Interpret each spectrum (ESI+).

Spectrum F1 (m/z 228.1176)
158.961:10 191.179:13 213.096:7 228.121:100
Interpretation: Composition C9H19NNaO4+; not identified further. This ion alone may not settle the call. Retention time: 5.7 min.

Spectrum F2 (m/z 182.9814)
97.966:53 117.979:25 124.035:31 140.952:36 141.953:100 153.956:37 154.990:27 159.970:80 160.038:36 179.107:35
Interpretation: Reads as inorganic or metal-containing ion. A better scan would help confirm this. Retention time: 3.5 min.

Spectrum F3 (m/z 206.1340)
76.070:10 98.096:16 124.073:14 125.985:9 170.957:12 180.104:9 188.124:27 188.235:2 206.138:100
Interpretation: Neutral losses: H2O to 188.124. Small ions: 98.096 C6H12N+. No confident formula. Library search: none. Retention time: 4.7 min.

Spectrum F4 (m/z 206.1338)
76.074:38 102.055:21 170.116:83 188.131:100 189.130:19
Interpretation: No confident formula. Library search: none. Retention time: 5.6 min.

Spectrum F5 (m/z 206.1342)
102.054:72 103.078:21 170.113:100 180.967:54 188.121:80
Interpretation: Neutral losses: 2 H2O to 170.113. No confident formula. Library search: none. Retention time: 5.2 min.

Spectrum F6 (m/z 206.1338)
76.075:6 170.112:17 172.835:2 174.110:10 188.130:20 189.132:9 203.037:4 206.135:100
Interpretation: Neutral losses: 2 H2O to 170.112. Small ions: 76.075 C3H10NO+. No confident formula. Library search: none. Retention time: 4.4 min.

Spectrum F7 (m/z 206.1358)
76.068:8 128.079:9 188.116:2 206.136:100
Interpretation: Best ion formula, uncertain: C9H20NO4+. A better scan would help confirm this. Retention time: 3.9 min.

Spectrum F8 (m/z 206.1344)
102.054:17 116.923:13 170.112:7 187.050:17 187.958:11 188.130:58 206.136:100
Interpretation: Neutral losses: 2 H2O to 170.112. No confident formula. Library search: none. Retention time: 0.8 min.

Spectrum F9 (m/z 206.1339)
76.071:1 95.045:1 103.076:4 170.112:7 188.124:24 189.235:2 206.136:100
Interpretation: Neutral losses: H2O to 188.124, 2 H2O to 170.112. No confident formula. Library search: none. Retention time: 5.6 min.

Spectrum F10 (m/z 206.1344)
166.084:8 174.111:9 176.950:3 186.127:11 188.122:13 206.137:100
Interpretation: Neutral losses: H2O to 188.122, HF to 186.127. No confident formula. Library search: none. Retention time: 6.5 min.

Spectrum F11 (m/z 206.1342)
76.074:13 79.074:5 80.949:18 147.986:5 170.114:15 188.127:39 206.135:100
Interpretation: Neutral losses: 2 H2O to 170.114. No confident formula. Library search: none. Retention time: 5.7 min.

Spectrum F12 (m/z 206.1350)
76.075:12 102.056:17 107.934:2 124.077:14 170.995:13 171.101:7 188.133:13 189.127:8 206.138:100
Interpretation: No confident formula. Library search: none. Retention time: 5.1 min.

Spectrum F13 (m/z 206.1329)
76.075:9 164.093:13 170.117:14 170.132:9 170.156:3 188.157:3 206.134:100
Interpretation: Neutral losses: HCl to 170.156. Small ions: 76.075 C3H10NO+. No confident formula. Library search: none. Retention time: 5.5 min.

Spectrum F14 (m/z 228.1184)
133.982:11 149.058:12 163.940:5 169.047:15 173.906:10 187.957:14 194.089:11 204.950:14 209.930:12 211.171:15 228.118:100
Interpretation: Best ion formula, uncertain: C9H19NNaO4+. This ion alone may not settle the call. Retention time: 2.0 min.

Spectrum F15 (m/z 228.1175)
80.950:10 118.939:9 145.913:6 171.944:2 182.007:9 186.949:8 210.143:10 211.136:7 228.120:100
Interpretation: Best ion formula, uncertain: C9H19NNaO4+. This ion alone may not settle the call. Retention time: 3.4 min.

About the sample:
Acquired on: maXis
This injection: run type: blank
Data set: skin swabs
